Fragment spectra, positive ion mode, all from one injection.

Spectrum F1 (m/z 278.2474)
95.0854=1191 "C7H11+"
109.1011=1246 "C8H13+"
123.1169=1115 "C9H15+"
124.1121=1566 "C8H14N+"
137.1326=996 "C10H17+"
152.1072=1543 "C9H14NO+"
163.1483=1003 "C12H19+"
243.2110=3171 "C18H27+ loss of H2O + NH3"
261.2214=7251 "C18H29O+ loss of NH3"
278.2480=10000 "precursor"
-> A weak lead: FA 18:3 amide, C18H31NO, [M+H]+. tR 17.8 min.

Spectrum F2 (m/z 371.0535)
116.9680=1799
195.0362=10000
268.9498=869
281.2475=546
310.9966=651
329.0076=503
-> Likely metal adduct ion. tR 17.9 min.

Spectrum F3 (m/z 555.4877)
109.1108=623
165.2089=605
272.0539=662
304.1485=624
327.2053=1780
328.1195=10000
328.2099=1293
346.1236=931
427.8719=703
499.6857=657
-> Ion formula probably C36H63N2O2+. Another ion of the same compound would help confirm this. Much of the strong signal is not assigned to this ion. tR 18.2 min.

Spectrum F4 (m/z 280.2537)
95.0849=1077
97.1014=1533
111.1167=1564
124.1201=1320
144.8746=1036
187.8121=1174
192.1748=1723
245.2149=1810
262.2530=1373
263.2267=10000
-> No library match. No formula scored well. tR 18.3 min.

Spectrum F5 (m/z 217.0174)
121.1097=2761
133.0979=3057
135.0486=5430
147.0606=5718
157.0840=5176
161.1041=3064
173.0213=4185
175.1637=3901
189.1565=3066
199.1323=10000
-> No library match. No formula scored well. tR 18.4 min.

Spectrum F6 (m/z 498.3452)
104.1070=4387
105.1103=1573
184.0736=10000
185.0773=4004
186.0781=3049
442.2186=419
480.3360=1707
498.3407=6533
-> Ion formula C24H51NO7P+; adduct and structure open. Likely class: Glycerophospholipids. What was isolated is the M+2 isotope of that ion. tR 18.9 min.

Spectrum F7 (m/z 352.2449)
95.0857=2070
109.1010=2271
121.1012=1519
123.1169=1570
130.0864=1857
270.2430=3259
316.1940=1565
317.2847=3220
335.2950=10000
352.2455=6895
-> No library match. No formula scored well. Low-mass fragments fit 130.0864 C6H12NO2+, 123.1169 C9H15+, 121.1012 C9H13+, 109.1010 C8H13+, 95.0857 C7H11+. tR 19.0 min.

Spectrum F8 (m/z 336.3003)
95.0855=2274 "C7H11+"
97.1010=1472 "C7H13+"
109.1013=2011 "C8H13+"
114.0916=1219 "C6H12NO+"
121.1011=1169 "C9H13+"
123.1171=1645 "C9H15+"
135.1170=1317 "C10H15+"
149.1327=1205 "C11H17+"
301.2895=6294
319.2998=10000 "C20H37N3+•"
-> Ion C20H38N3O+, likely [M+H]+ of C20H37N3O; structure open. A better scan would help confirm this. tR 19.2 min.

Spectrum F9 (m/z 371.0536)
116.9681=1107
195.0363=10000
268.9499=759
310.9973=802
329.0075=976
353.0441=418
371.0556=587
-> Likely metal adduct ion. tR 19.4 min.

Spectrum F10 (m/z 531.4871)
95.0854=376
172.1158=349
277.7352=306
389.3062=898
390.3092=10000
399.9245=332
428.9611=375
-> Ion formula probably C34H63N2O2+. A better scan would help confirm this. Much of the strong signal is not assigned to this ion. tR 19.7 min.

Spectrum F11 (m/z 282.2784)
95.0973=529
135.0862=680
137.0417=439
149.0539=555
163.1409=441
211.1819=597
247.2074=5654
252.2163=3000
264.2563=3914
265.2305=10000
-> Ion formula probably C18H36NO+. Much of the strong signal is not assigned to this ion. tR 19.7 min.

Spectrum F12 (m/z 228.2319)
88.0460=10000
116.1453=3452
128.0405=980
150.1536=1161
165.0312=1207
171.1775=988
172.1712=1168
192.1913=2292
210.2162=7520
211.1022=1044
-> Ion formula probably C14H30NO+. A better scan would help confirm this. Much of the strong signal is not assigned to this ion. tR 19.8 min.

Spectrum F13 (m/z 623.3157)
176.9925=1605 "C3H7NaO5P+"
184.0736=1147 "C9H12O4+•"
203.0530=1752 "C6H12NaO6+"
265.0089=5029 "C6H11NaO8P+"
283.0194=10000 "C6H13NaO9P+"
341.3053=9292 "C21H41O3+"
357.0562=1154 "C9H19NaO11P+"
443.2537=7983 "C21H41NaO6P+"
461.2643=3584 "C21H43NaO7P+"
623.3173=7695 "precursor"
-> Probably LPI 18:0, C27H53O12P, as [M+Na]+. tR 19.8 min.

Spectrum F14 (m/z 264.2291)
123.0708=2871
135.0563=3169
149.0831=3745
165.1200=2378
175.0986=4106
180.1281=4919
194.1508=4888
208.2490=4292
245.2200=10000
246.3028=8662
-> Ion formula probably C15H31NNaO+. Another ion of the same compound would help confirm this. Much of the strong signal is not assigned to this ion. tR 20.1 min.

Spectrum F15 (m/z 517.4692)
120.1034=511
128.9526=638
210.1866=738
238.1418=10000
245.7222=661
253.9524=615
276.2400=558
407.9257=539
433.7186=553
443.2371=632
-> Ion formula probably C31H62N2NaO2+. Another ion of the same compound would help confirm this. tR 20.1 min.

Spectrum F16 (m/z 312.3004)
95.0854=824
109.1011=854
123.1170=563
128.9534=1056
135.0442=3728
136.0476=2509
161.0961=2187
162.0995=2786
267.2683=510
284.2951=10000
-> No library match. No formula scored well. Low-mass fragments fit 123.1170 C9H15+, 109.1011 C8H13+, 95.0854 C7H11+. tR 20.2 min.

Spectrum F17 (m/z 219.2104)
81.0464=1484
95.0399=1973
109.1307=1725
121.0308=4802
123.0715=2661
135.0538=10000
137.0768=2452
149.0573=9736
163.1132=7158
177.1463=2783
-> Ion formula C16H27+; adduct and structure open. A better scan would help confirm this. Much of the strong signal is not assigned to this ion. tR 20.3 min.

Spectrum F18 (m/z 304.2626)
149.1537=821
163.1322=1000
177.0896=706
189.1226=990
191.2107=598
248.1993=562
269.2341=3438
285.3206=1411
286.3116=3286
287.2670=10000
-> Ion formula probably C20H34NO+. Much of the strong signal is not assigned to this ion. tR 20.5 min.

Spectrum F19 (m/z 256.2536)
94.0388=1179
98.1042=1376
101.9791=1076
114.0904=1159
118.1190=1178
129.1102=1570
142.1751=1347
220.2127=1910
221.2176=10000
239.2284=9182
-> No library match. No formula scored well. Losses from the precursor: NH3 to 239.2284, H2O + NH3 to 221.2176. tR 20.7 min.

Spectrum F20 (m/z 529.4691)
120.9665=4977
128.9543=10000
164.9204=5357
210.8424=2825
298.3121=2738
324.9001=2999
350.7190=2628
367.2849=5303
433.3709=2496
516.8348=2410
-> Ion formula probably C32H62N2NaO2+. Another ion of the same compound would help confirm this. tR 20.7 min.

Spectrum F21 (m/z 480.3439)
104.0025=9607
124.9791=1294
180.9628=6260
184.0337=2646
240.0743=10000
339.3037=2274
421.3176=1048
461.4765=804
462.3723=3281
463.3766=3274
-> Ion formula probably C24H51NO6P+. tR 20.8 min.

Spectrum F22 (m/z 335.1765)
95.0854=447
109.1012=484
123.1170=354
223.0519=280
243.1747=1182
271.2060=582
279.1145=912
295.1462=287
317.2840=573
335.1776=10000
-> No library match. Formula candidates: C20H28ClO2+, score 0.30. Losses from the precursor: C4H8 to 279.1145. Low-mass fragments fit 123.1170 C9H15+, 109.1012 C8H13+, 95.0854 C7H11+. tR 20.9 min.

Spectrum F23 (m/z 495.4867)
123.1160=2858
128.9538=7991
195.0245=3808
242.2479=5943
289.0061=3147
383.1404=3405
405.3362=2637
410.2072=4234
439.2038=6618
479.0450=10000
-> Ion formula probably C31H63N2O2+. A better scan would help confirm this. tR 21.1 min.

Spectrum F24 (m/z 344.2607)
81.0655=475
83.0434=387
95.0244=671
106.0972=464
109.0574=793
123.0150=463
137.0546=306
255.2140=768 "C16H31S+ loss of C3H7NO2"
298.2950=1525
327.2353=10000 "C19H35O2S+ loss of NH3"
-> Ion formula probably C19H38NO2S+. tR 21.2 min.

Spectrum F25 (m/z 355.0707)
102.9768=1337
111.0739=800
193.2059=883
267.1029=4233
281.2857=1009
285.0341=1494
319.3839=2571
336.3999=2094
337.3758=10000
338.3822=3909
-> Likely siloxane background ion. A better scan would help confirm this. tR 21.3 min.

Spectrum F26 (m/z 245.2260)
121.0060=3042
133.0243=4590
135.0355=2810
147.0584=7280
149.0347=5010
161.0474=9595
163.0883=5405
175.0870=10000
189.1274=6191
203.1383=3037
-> Ion formula C18H29+; adduct and structure open. Possibly formed in the source. Much of the strong signal is not assigned to this ion. tR 21.3 min.

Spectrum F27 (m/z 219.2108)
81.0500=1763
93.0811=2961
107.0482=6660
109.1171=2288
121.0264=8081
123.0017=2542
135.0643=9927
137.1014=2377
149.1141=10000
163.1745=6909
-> Ion formula C16H27+; adduct and structure open. A better scan would help confirm this. Much of the strong signal is not assigned to this ion. tR 21.5 min.

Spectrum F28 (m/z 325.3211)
95.0854=7028 "C7H11+"
105.0332=6426
109.1010=9652 "C8H13+"
111.1169=7238 "C8H15+"
121.1013=5571 "C9H13+"
123.1167=10000 "C9H15+"
137.1327=8170 "C10H17+"
151.1483=5734 "C11H19+"
165.1640=5238 "C12H21+"
307.2618=9333
-> Ion formula probably C20H41N2O+. A better scan would help confirm this. tR 21.6 min.

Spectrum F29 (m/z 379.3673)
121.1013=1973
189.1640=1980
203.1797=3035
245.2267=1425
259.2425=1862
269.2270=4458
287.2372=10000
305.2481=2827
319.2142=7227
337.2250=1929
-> Ion formula probably C24H47N2O+. A better scan would help confirm this. Much of the strong signal is not assigned to this ion. tR 21.7 min.

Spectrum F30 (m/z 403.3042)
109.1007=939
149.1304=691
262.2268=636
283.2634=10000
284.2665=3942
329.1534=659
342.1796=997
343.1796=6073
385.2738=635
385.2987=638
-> Ion formula probably C22H43O6+. A better scan would help confirm this. tR 21.8 min.

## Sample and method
Source: Homo sapiens
MS platform: LTQ Orbitrap Velos
Time: 24 hours
Material: Calu-3 2B4 cells
Method: lipidomics, positive mode
Treatment: MERS-CoV delta35 mutant infection
Study: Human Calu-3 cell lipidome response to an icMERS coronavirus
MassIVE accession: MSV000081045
